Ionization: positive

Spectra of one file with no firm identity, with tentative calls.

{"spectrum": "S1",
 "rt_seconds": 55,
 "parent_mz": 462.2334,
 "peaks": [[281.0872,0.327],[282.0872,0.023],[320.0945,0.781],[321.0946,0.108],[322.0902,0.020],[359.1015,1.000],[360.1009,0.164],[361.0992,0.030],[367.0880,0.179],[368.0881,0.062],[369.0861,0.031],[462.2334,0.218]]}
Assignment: Composition C21H36NO10+; not identified further. This scan alone may not settle the call. Much of the strong signal is not assigned to this ion.

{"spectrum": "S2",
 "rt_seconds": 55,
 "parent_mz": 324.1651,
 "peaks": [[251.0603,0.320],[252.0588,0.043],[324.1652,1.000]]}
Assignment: Composition C13H26NO8+; not identified further. This scan alone may not settle the call.

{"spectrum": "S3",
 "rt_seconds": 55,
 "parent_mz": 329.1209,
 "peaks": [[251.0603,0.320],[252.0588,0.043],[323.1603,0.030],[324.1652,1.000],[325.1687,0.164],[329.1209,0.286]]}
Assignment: Composition C13H22NaO8+; not identified further. This ion alone may not settle the call. Much of the strong signal is not assigned to this ion.

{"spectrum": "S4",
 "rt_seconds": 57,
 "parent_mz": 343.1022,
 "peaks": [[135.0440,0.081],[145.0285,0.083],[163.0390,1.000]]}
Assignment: Neutral losses: C6H12O6 to 163.0390. Tentatively Caffeic acid hexoside, O=C(C=Cc1ccc(O)c(O)c1)OC1OC(CO)C(O)C(O)C1O or a related isomer (C15H18O9, [M+H]+). Likely class: Cinnamic acids and derivatives.
Structure candidates for C15H18O9 [M+H]+, most likely first: Caffeic acid hexoside, O=C(C=Cc1ccc(O)c(O)c1)OC1OC(CO)C(O)C(O)C1O 0.60; Caffeic acid 3-glucoside, O=C(O)C=Cc1ccc(O)c(OC2OC(CO)C(O)C(O)C2O)c1 0.04; not listed 0.36

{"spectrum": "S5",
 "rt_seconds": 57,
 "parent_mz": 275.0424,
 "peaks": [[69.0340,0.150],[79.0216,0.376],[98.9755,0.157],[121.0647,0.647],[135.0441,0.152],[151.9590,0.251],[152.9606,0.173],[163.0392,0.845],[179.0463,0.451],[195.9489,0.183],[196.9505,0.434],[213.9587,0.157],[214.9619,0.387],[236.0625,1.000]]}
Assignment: Fragments with one fitting formula: 121.0647 C8H9O+, 69.0340 C4H5O+.

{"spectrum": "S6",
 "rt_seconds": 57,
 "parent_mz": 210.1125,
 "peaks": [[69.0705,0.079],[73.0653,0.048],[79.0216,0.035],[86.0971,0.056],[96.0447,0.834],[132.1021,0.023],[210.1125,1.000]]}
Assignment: Ion formula probably C11H16NO3+.
Structure candidates for C11H15NO3 [M+H]+, most likely first: 6-(4-oxo-1-pyridinyl)hexanoic acid, O=C(O)CCCCCn1ccc(=O)cc1 0.11; 6-pyridin-3-yloxyhexanoic acid, O=C(O)CCCCCOc1cccnc1 0.05; not listed 0.84

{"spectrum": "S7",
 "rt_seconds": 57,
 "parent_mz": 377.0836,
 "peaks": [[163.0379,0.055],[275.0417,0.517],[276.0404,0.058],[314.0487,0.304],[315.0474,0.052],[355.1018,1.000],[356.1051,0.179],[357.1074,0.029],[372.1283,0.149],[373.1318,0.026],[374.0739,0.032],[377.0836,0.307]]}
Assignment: Composition C16H18NaO9+; not identified further. This scan alone may not settle the call. Much of the strong signal is not assigned to this ion.

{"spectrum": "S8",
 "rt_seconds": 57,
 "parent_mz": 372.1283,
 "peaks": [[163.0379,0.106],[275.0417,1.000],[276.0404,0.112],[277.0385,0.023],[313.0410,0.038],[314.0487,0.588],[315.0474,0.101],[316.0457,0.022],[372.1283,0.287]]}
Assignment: Composition C16H22NO9+; not identified further. Likely class: Cinnamic acids and derivatives. This scan alone may not settle the call.

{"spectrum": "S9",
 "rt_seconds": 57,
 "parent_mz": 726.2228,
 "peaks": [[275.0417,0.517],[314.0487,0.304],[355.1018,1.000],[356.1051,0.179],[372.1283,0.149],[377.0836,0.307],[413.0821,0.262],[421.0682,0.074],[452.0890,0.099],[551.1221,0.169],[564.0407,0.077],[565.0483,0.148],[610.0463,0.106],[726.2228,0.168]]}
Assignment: Composition C32H40NO18+; not identified further. This scan alone may not settle the call.

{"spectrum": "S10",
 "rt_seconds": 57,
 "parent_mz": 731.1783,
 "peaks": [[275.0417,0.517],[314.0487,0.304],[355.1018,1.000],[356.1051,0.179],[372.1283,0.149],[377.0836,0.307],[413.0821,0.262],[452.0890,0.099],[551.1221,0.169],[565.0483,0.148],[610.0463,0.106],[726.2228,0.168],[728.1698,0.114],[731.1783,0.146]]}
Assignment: Ion formula probably C32H36NaO18+.

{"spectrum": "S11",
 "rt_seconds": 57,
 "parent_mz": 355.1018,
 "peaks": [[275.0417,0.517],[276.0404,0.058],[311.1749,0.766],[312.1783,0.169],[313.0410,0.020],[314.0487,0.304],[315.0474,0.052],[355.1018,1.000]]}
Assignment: Composition C16H19O9+; not identified further. This scan alone may not settle the call.

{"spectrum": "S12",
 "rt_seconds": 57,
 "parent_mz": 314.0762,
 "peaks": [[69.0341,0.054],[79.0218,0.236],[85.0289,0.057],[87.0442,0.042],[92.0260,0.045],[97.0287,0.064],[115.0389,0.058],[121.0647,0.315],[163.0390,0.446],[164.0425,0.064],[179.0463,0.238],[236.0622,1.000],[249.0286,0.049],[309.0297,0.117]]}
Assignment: Fragments with one fitting formula: 121.0647 C8H9O+, 115.0389 C5H7O3+, 97.0287 C5H5O2+.

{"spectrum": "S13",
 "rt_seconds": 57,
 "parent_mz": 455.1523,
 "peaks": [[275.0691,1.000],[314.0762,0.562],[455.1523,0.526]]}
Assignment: Composition C19H28NaO11+; not identified further. This ion alone may not settle the call.

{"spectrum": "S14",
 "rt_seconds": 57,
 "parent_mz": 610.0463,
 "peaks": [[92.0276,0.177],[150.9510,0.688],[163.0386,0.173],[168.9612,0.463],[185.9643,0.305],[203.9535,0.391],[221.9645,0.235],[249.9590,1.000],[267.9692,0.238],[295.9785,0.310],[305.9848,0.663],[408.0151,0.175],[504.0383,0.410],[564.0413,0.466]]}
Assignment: Likely inorganic or metal-containing ion.

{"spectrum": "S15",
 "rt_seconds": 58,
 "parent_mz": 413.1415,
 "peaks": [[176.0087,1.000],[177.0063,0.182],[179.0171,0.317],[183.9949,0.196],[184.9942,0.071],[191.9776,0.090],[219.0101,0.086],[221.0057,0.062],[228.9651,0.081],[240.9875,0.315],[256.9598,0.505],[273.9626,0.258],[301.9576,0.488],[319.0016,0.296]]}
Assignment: Ion formula probably C15H21N6O8+. This scan alone may not settle the call.

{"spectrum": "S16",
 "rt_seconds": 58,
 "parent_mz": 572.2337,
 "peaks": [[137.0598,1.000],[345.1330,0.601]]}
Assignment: Ion formula probably C26H38NO13+.

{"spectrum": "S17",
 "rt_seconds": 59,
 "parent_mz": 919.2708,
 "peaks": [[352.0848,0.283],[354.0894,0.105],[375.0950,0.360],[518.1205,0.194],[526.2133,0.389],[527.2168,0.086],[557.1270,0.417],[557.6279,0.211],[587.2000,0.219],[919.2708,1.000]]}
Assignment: Composition C39H51O25+; not identified further. This scan alone may not settle the call.

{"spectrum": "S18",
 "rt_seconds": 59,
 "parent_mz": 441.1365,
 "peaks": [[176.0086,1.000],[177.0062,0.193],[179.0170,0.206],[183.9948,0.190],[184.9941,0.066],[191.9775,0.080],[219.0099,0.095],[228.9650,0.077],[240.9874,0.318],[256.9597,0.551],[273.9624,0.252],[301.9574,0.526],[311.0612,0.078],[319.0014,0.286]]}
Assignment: Composition C18H26NaO11+; not identified further. This ion alone may not settle the call. Much of the strong signal is not assigned to this ion.

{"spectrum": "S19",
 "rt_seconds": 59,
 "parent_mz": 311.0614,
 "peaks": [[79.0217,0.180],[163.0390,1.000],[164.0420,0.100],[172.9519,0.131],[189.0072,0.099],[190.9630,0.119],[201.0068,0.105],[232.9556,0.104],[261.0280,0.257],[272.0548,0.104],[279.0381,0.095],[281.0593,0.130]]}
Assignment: Formula candidates: C14H16ClN2O2S+ (35% of fragment height).

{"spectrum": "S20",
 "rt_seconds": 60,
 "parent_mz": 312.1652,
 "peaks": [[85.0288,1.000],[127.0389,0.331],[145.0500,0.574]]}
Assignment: Composition C12H26NO8+; not identified further.
Structure candidates for C12H22O8 [M+NH4]+, most likely first: ethyl 3-O-glucopyranosyl-butanoate, CCOC(=O)CC(C)OC1OC(CO)C(O)C(O)C1O 0.26; CC1OC(O)CCC1OC1OC(CO)C(O)C(O)C1O 0.04; CC1OCCC(OC2OC(CO)C(O)C(O)C2O)C1O 0.04; not listed 0.66

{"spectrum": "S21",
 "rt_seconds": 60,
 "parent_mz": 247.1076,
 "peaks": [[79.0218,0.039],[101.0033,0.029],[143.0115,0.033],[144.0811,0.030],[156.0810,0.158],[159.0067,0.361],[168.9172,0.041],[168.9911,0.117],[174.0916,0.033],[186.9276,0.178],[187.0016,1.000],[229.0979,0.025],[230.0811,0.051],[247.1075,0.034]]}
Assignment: Composition C13H15N2O3+; not identified further. Much of the strong signal is not assigned to this ion.

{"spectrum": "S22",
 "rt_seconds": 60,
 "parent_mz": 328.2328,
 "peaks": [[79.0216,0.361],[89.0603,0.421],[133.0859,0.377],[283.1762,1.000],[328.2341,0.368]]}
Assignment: Neutral losses: C2H7N to 283.1762. Ion formula probably C14H34NO7+. This scan alone may not settle the call.

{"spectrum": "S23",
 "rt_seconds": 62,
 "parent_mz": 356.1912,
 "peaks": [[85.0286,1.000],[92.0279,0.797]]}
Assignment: Likely formula C14H26O9 ([M+NH4]+, ion C14H30NO9+). This scan alone may not settle the call.

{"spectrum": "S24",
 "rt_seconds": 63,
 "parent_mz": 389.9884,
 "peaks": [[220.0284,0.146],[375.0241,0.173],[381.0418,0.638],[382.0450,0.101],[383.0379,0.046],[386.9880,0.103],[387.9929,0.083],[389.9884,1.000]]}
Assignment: Likely inorganic or metal-containing ion. This scan alone may not settle the call.

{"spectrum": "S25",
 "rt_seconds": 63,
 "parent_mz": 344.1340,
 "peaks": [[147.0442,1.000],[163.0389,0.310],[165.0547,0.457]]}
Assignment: Tentatively Coumaroyl Hexoside, O=C(C=Cc1ccc(O)cc1)OC1OC(CO)C(O)C(O)C1O or a related isomer (C15H18O8, [M+NH4]+). Likely class: Cinnamic acids and derivatives.
Structure candidates for C15H18O8 [M+NH4]+, most likely first: Coumaroyl Hexoside, O=C(C=Cc1ccc(O)cc1)OC1OC(CO)C(O)C(O)C1O 0.56; O=C(C=Cc1ccccc1O)OC1OC(CO)C(O)C(O)C1O 0.05; O=C(C=Cc1ccc(O)cc1)OCC1OC(O)C(O)C(O)C1O 0.04; O=C(O)C=Cc1ccc(OC2OC(CO)C(O)C(O)C2O)cc1 0.04; not listed 0.31

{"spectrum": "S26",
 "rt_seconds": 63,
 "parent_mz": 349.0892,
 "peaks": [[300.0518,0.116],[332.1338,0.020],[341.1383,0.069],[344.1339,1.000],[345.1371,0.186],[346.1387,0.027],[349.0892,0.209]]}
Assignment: Composition C15H18NaO8+; not identified further. This ion alone may not settle the call. Much of the strong signal is not assigned to this ion.

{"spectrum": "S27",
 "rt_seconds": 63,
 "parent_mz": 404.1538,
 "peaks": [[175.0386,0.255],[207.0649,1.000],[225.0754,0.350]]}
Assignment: Likely formula C17H22O10 ([M+NH4]+, ion C17H26NO10+). Likely class: Organooxygen compounds.
Structure candidates for C17H22O10 [M+NH4]+, most likely first: Sinapic acid O-glucoside, COc1cc(C=CC(=O)O)cc(OC)c1OC1OC(CO)C(O)C(O)C1O 0.44; Sinapoylhexoside, COc1cc(C=CC(=O)OC2OC(CO)C(O)C(O)C2O)cc(OC)c1O 0.40; not listed 0.16

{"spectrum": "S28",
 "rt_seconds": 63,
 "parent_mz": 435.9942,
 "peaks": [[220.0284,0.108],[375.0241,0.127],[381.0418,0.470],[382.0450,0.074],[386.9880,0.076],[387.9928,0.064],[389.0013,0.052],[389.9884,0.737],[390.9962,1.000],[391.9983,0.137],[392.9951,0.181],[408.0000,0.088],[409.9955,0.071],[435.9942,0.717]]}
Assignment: Likely inorganic or metal-containing ion. This scan alone may not settle the call.

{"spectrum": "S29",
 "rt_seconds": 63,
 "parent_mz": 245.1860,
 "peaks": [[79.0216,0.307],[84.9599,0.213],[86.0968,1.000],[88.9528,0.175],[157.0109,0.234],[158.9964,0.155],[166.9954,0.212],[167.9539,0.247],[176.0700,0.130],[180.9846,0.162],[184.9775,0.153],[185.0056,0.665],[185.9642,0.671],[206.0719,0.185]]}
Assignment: Ion formula probably C12H25N2O3+. This scan alone may not settle the call. Much of the strong signal is not assigned to this ion.
